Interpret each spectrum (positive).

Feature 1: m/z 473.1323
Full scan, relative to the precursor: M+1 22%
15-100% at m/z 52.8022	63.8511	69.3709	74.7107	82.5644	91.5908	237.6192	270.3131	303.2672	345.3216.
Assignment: Composition C21H26KN2O8+; not identified further. Another ion of the same compound would help confirm this. Some main peaks are unassigned, so the spectrum may be mixed. It comes off at 1323 s. Energy setting: 30.

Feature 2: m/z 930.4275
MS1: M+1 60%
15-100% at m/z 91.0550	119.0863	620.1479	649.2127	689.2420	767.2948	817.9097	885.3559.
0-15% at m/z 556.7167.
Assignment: Unassigned. It comes off at 1342 s. Energy setting: 30.

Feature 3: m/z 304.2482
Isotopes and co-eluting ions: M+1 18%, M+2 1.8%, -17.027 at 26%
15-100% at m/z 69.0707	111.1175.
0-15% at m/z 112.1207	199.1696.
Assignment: [M+NH4]+ of C16H30O4, probably 2,2,4-Trimethyl-1,3-pentadienol diisobutyrate, CC(C)C(=O)OCC(C)(C)C(OC(=O)C(C)C)C(C)C. Class: Carboxylic acids and derivatives. Estimated probability 0.87. It comes off at 1334 s. Energy setting: 30.
Candidates for C16H30O4 [M+NH4]+, with the chance of each: 0.87 2,2,4-Trimethyl-1,3-pentadienol diisobutyrate, CC(C)C(=O)OCC(C)(C)C(OC(=O)C(C)C)C(C)C; 0.04 (3-butanoyloxy-2,2,4-trimethylpentyl) butanoate, CCCC(=O)OCC(C)(C)C(OC(=O)CCC)C(C)C; 0.09 something else
Peaks: m/z 199.1696 C12H23O2+; m/z 111.1175 C8H15+; m/z 69.0707 C5H9+

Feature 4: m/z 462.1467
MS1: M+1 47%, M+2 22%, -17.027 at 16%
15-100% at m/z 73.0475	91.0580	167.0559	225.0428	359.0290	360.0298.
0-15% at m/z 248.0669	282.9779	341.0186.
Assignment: Likely siloxane background ion. Estimated probability 0.95. It comes off at 1326 s. Energy setting: 30.

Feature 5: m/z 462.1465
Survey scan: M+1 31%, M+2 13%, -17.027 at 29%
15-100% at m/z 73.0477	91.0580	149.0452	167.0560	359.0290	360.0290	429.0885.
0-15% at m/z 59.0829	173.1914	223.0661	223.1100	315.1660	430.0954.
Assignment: Likely siloxane background ion. Estimated probability 0.95. It comes off at 1290 s. Energy setting: 30.

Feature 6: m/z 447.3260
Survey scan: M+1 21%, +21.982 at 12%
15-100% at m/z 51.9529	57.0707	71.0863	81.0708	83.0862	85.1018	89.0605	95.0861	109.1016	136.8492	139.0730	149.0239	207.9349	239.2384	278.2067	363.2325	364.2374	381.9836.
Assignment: No annotation. It comes off at 1288 s. Energy setting: 30.

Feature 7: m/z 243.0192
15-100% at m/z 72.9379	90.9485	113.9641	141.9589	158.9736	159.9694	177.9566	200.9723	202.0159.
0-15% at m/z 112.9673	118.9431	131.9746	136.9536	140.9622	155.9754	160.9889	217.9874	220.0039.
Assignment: Likely inorganic or metal-containing ion. Estimated probability 0.80. It comes off at 1319 s. Energy setting: 30.

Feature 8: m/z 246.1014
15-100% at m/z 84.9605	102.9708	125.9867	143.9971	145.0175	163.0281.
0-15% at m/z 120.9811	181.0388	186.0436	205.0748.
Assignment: Reads as calcium adduct ion (CaC9H20NO4+). Estimated probability 0.85. It comes off at 1286 s. Energy setting: 30.

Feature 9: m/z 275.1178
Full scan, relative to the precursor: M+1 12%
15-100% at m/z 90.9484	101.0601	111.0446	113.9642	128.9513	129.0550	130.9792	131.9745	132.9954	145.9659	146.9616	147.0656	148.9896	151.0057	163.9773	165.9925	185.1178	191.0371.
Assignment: Reads as iron adduct ion (FeC11H25NO3+). Estimated probability 0.91. It comes off at 1292 s. Energy setting: 30.

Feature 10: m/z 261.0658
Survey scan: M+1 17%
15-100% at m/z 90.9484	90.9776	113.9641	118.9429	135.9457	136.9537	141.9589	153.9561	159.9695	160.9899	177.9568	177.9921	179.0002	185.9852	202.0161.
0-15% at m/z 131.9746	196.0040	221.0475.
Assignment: Reads as iron adduct ion (FeC9H19NO4+). Estimated probability 0.83. It comes off at 1314 s. Energy setting: 30.

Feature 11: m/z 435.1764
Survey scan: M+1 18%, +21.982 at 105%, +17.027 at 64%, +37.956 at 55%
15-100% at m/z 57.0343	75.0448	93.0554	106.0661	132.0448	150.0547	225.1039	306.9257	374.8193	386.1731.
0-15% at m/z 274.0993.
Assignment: Best ion formula, uncertain: C21H27N2O8+. Estimated probability 0.63. It comes off at 1346 s. Energy setting: 30.
Candidates for C21H26N2O8 [M+H]+, with the chance of each: 0.18 O=C(Nc1ccc(Cc2ccc(NC(=O)OCC(O)CO)cc2)cc1)OCC(O)CO (in silico); 0.82 something else
Peaks: m/z 274.0993 C19H14O2+•; m/z 225.1039 C14H13N2O+; m/z 150.0547 C8H8NO2+; m/z 132.0448 C8H6NO+; m/z 106.0661 C7H8N+; m/z 93.0554 C3H9O3+; m/z 75.0448 C3H7O2+; m/z 57.0343 C3H5O+

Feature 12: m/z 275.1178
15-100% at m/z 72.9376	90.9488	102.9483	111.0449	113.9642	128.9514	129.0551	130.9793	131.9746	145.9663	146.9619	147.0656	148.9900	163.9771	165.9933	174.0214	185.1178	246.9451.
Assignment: Reads as iron adduct ion (FeC11H25NO3+). Estimated probability 0.91. It comes off at 1334 s. Energy setting: 30.

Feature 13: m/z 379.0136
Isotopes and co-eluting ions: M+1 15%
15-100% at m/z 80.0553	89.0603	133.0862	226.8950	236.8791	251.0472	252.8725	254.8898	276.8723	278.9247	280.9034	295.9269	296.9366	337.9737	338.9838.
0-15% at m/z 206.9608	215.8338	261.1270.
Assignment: Likely inorganic or metal-containing ion. Estimated probability 0.80. It comes off at 1316 s. Energy setting: 30.

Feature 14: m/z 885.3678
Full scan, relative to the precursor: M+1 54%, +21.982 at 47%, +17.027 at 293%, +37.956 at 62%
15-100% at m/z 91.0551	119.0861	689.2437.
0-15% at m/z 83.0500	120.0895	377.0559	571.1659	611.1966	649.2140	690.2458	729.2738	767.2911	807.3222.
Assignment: Tentatively CC(C)(c1ccccc1)c1ccc(OP2(=O)OCC3(CO2)COP(=O)(Oc2ccc(C(C)(C)c4ccccc4)cc2C(C)(C)c2ccccc2)OC3)c(C(C)(C)c2ccccc2)c1 (C53H58O8P2, [M+H]+). Estimated probability 0.56. It comes off at 1340 s. Energy setting: 30.
Candidates for C53H58O8P2 [M+H]+, with the chance of each: 0.56 CC(C)(c1ccccc1)c1ccc(OP2(=O)OCC3(CO2)COP(=O)(Oc2ccc(C(C)(C)c4ccccc4)cc2C(C)(C)c2ccccc2)OC3)c(C(C)(C)c2ccccc2)c1; 0.44 something else
Peaks: m/z 807.3222 C47H53O8P2+ loss of C6H6; m/z 767.2911 C44H49O8P2+; m/z 689.2437 C38H43O8P2+; m/z 611.1966 C32H37O8P2+; m/z 571.1659 C29H33O8P2+; m/z 377.0559 C14H19O8P2+; m/z 119.0861 C9H11+; m/z 91.0551 C7H7+; m/z 83.0500 C5H7O+

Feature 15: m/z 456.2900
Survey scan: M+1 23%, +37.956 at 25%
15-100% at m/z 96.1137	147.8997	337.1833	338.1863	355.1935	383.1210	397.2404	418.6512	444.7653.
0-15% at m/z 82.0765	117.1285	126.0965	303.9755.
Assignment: Formula candidates: C31H38NO2+ 0.37. It comes off at 1330 s. Energy setting: 30.

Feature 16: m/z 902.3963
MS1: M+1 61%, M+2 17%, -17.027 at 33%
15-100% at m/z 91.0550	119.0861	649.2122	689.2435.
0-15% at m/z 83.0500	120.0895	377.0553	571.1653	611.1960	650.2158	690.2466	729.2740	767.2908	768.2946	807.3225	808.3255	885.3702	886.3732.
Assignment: Best ion formula, uncertain: C53H62NO8P2+. Another ion of the same compound would help confirm this. Estimated probability 0.62. It comes off at 1342 s. Energy setting: 30.
Peaks: m/z 885.3702 C53H59O8P2+ loss of NH3; m/z 807.3225 C47H53O8P2+ loss of C6H9N; m/z 767.2908 C44H49O8P2+; m/z 689.2435 C38H43O8P2+; m/z 649.2122 C35H39O8P2+; m/z 571.1653 C29H33O8P2+; m/z 377.0553 C14H19O8P2+; m/z 119.0861 C9H11+; m/z 91.0550 C7H7+; m/z 83.0500 C5H7O+

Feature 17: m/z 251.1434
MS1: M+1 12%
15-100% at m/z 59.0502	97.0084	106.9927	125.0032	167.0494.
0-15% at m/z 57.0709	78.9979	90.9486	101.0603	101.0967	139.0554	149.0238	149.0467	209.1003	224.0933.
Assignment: Not annotated. It comes off at 1348 s. Energy setting: 30.

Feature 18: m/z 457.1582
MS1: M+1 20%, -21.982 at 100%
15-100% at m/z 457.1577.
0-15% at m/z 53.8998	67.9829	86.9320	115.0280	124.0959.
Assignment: Composition C21H26N2NaO8+; not identified further. Another ion of the same compound would help confirm this. It comes off at 1353 s. Energy setting: 30.

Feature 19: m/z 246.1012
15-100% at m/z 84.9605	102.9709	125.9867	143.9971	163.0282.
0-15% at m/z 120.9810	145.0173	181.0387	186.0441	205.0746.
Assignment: Reads as calcium adduct ion (CaC9H20NO4+). Estimated probability 0.85. It comes off at 1322 s. Energy setting: 30.

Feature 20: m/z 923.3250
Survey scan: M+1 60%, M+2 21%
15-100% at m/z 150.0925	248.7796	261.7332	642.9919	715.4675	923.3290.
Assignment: Best ion formula, uncertain: C53H58KO8P2+. Another ion of the same compound would help confirm this. Some main peaks are unassigned, so the spectrum may be mixed. It comes off at 1342 s. Energy setting: 30.

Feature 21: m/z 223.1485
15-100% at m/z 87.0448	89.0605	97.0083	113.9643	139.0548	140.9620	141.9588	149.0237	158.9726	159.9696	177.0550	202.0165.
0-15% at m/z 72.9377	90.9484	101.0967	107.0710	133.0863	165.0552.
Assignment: Unknown. It comes off at 1336 s. Energy setting: 30.

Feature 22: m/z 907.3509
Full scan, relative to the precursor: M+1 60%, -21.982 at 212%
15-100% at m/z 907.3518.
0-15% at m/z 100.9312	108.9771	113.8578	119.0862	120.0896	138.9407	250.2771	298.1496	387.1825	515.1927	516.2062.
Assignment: Tentatively CC(C)(c1ccccc1)c1ccc(OP2(=O)OCC3(CO2)COP(=O)(Oc2ccc(C(C)(C)c4ccccc4)cc2C(C)(C)c2ccccc2)OC3)c(C(C)(C)c2ccccc2)c1 (C53H58O8P2, [M+Na]+). Another ion of the same compound would help confirm this. Estimated probability 0.52. It comes off at 1340 s. Energy setting: 30.
Peaks: m/z 907.3518 precursor; m/z 119.0862 C9H11+

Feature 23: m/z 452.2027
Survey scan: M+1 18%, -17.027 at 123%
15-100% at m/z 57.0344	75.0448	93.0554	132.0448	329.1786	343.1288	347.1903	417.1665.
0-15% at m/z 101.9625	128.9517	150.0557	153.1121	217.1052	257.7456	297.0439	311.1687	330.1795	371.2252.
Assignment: Ion C21H30N3O8+, likely [M+NH4]+ of C21H26N2O8; structure open. A better scan would help confirm this. Estimated probability 0.88. It comes off at 1286 s. Energy setting: 30.
Candidates for C21H26N2O8 [M+NH4]+, with the chance of each: 0.17 O=C(Nc1ccc(Cc2ccc(NC(=O)OCC(O)CO)cc2)cc1)OCC(O)CO (in silico); 0.05 O=C(Nc1ccc(Cc2ccc(NC(=O)OC(CO)CO)cc2)cc1)OC(CO)CO; 0.78 something else
Peaks: m/z 417.1665 C21H25N2O7+ loss of H2O + NH3; m/z 150.0557 C8H8NO2+; m/z 132.0448 C8H6NO+; m/z 93.0554 C3H9O3+; m/z 75.0448 C3H7O2+; m/z 57.0344 C3H5O+

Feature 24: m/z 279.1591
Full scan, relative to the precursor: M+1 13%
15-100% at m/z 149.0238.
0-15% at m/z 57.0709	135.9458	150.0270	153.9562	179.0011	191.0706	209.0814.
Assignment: Ion C16H23O4+, likely [M+H]+ of C16H22O4; structure open. Class: Benzene and substituted derivatives. A better scan would help confirm this. Estimated probability 0.93. It comes off at 1339 s. Energy setting: 30.
Candidates for C16H22O4 [M+H]+, with the chance of each: 0.30 Dibutyl phthalate, CCCCOC(=O)c1ccccc1C(=O)OCCCC; 0.08 Diisobutyl phthalate, CC(C)COC(=O)c1ccccc1C(=O)OCC(C)C; 0.62 something else
Peaks: m/z 209.0814 C11H13O4+ loss of C5H10; m/z 191.0706 C11H11O3+ loss of C5H12O; m/z 149.0238 C8H5O3+; m/z 57.0709 C4H9+

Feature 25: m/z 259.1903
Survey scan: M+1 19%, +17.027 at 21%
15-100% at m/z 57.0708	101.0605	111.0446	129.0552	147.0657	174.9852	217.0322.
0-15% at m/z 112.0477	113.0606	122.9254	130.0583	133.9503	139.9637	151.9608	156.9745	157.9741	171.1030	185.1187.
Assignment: Tentatively dibutyladipate, CCCCOC(=O)CCCCC(=O)OCCCC (C14H26O4, [M+H]+). Estimated probability 0.54. It comes off at 1326 s. Energy setting: 30.
Candidates for C14H26O4 [M+H]+, with the chance of each: 0.54 dibutyladipate, CCCCOC(=O)CCCCC(=O)OCCCC; 0.19 Diisobutyl adipate, CC(C)COC(=O)CCCCC(=O)OCC(C)C; 0.27 something else
Peaks: m/z 185.1187 C10H17O3+ loss of C4H10O; m/z 171.1030 C9H15O3+ loss of C5H12O; m/z 147.0657 C6H11O4+; m/z 129.0552 C6H9O3+; m/z 113.0606 C6H9O2+; m/z 111.0446 C6H7O2+; m/z 101.0605 C5H9O2+; m/z 57.0708 C4H9+

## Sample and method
Source given for the study: Reticulitermes speratus
Instrument: Q Exactive
Sample metadata: organism: Reticulitermes speratus; isolate: SMC_MT552; tissue: Soldier midgut content
Accession: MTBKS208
